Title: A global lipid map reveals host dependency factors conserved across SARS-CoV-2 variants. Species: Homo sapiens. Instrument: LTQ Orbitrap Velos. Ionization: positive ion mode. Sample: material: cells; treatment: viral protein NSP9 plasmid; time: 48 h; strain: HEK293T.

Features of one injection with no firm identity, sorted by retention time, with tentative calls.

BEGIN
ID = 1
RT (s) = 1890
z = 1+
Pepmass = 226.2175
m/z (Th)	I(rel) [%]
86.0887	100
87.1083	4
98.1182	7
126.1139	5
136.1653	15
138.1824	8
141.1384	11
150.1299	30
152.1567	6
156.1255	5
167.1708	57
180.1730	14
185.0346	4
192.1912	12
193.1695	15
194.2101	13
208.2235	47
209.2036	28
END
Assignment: Ion formula probably C14H28NO+. A better scan would help confirm this. Much of the strong signal is not assigned to this ion.

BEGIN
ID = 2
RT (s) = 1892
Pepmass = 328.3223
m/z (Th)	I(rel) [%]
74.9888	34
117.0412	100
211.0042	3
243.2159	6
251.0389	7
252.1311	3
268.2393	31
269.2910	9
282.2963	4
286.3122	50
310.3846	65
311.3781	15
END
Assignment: Ion formula probably C20H42NO2+. Much of the strong signal is not assigned to this ion.

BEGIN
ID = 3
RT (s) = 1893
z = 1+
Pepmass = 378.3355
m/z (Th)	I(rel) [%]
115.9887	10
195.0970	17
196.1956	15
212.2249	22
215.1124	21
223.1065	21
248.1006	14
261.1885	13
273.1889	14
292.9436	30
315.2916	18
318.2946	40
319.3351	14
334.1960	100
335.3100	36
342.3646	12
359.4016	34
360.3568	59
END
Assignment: The ion is C22H45NNaO2+. This ion alone may not settle the call. Much of the strong signal is not assigned to this ion.

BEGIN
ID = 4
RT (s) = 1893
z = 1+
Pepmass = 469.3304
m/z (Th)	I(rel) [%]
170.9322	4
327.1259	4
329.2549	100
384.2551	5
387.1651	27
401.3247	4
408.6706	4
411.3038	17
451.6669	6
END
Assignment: Ion formula probably C28H46NaO4+. A better scan would help confirm this. Much of the strong signal is not assigned to this ion.

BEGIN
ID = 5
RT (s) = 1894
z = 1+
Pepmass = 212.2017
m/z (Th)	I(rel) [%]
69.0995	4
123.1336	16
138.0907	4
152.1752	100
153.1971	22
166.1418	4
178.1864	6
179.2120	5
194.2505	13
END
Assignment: Ion formula probably C13H26NO+. A better scan would help confirm this. Much of the strong signal is not assigned to this ion.

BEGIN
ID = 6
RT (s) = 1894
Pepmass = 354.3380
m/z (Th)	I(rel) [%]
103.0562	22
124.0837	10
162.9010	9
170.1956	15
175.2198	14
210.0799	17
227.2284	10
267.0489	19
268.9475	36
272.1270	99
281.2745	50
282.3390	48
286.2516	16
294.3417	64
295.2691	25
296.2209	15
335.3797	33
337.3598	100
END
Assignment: Ion formula probably C22H44NO2+. A better scan would help confirm this. Much of the strong signal is not assigned to this ion.

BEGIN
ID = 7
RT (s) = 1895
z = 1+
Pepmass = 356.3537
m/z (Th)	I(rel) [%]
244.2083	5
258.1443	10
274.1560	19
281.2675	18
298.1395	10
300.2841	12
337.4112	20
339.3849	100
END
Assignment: Ion formula probably C22H46NO2+. Much of the strong signal is not assigned to this ion.

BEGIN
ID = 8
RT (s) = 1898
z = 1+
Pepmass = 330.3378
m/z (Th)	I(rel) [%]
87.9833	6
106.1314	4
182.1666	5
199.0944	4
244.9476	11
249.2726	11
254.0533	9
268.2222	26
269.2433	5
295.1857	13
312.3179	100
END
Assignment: Ion formula probably C20H44NO2+. Much of the strong signal is not assigned to this ion.

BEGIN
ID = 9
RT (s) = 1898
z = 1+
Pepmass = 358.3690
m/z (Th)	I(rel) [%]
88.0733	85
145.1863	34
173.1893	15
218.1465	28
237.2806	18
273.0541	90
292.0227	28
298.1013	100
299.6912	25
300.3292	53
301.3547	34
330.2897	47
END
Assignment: Ion formula probably C22H48NO2+.

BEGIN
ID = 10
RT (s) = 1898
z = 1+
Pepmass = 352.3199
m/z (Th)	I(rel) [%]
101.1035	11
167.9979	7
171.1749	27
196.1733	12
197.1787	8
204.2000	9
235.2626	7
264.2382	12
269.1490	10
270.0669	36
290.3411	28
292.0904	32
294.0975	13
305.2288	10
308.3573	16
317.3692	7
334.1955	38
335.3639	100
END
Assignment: The ion is C20H43NNaO2+. This ion alone may not settle the call. Much of the strong signal is not assigned to this ion.

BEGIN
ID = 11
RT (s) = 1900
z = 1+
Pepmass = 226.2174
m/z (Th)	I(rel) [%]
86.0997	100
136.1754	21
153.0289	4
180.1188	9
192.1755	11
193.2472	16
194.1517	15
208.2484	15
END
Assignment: Ion formula probably C14H28NO+. A better scan would help confirm this. Much of the strong signal is not assigned to this ion.

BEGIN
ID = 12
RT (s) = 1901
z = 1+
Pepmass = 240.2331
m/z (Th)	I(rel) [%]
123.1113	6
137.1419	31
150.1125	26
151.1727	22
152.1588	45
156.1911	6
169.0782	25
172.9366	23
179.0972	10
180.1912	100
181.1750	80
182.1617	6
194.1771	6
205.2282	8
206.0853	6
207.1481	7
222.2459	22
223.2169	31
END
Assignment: Ion formula probably C15H30NO+. A better scan would help confirm this. Much of the strong signal is not assigned to this ion.

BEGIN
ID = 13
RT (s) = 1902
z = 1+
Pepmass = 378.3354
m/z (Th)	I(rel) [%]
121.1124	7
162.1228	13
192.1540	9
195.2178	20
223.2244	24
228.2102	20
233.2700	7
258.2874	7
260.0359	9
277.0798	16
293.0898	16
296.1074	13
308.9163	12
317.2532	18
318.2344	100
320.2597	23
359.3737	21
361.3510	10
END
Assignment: Ion formula probably C22H45NNaO2+. This ion alone may not settle the call. Much of the strong signal is not assigned to this ion.

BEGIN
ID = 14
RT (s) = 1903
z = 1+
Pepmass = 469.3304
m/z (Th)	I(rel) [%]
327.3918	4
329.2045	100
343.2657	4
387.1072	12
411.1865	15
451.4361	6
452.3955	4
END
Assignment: Ion formula probably C28H46NaO4+. A better scan would help confirm this. Much of the strong signal is not assigned to this ion.

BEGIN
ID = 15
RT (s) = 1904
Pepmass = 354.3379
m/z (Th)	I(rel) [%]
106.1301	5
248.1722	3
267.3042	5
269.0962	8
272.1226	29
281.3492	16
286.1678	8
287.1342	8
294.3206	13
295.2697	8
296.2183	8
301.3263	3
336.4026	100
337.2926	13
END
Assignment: Ion formula probably C22H44NO2+. Much of the strong signal is not assigned to this ion.

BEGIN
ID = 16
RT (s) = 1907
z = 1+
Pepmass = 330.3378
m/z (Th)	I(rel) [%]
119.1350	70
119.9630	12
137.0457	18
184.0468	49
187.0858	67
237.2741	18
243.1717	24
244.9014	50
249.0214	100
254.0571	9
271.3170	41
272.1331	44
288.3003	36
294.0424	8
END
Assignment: Ion formula probably C20H44NO2+. Much of the strong signal is not assigned to this ion.

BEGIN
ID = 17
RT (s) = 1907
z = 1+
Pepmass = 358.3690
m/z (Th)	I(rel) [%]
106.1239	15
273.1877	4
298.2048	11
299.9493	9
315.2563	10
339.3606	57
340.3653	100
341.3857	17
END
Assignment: The ion is C22H48NO2+. A better scan would help confirm this.

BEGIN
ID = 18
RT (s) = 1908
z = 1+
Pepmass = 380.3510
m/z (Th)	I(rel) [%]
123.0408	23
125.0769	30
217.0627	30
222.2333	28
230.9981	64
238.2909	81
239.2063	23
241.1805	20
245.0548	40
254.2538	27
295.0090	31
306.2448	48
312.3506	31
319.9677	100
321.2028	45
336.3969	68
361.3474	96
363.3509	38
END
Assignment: Ion formula probably C22H47NNaO2+. This ion alone may not settle the call.

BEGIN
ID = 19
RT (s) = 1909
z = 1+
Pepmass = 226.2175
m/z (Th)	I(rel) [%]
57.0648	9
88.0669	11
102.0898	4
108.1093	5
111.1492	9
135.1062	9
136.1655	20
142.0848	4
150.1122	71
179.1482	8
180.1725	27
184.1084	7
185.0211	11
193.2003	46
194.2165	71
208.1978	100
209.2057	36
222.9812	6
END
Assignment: Ion formula probably C14H28NO+. A better scan would help confirm this. Much of the strong signal is not assigned to this ion.

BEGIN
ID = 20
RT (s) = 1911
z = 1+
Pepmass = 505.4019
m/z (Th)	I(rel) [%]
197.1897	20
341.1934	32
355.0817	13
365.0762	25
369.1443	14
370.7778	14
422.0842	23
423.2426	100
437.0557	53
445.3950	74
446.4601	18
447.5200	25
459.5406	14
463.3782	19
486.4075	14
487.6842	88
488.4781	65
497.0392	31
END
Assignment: Ion formula probably C30H53N2O4+. A better scan would help confirm this. Much of the strong signal is not assigned to this ion.

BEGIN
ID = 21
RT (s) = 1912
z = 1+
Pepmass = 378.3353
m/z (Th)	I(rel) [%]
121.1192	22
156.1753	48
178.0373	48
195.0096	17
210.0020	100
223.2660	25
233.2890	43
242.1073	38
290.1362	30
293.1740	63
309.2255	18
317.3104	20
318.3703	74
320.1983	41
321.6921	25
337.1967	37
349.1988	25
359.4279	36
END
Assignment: Ion formula probably C22H45NNaO2+. This ion alone may not settle the call. Much of the strong signal is not assigned to this ion.

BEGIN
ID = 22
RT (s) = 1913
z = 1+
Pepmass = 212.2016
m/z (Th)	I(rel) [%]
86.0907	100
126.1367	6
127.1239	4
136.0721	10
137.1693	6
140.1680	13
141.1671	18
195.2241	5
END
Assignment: Ion formula probably C13H26NO+. A better scan would help confirm this. Much of the strong signal is not assigned to this ion.

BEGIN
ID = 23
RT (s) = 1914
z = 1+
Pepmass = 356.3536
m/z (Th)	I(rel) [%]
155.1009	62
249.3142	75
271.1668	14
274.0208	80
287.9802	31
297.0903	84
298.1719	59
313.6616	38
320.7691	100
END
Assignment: Ion formula probably C22H46NO2+.

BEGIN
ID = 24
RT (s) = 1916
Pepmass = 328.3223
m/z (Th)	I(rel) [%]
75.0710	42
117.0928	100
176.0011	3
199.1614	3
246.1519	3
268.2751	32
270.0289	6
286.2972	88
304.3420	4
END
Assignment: The ion is C20H42NO2+. A better scan would help confirm this. Much of the strong signal is not assigned to this ion.

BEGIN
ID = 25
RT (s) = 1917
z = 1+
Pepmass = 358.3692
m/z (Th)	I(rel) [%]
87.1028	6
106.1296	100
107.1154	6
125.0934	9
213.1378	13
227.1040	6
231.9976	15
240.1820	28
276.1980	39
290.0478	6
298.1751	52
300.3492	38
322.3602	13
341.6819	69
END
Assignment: Ion formula probably C22H48NO2+. Much of the strong signal is not assigned to this ion.
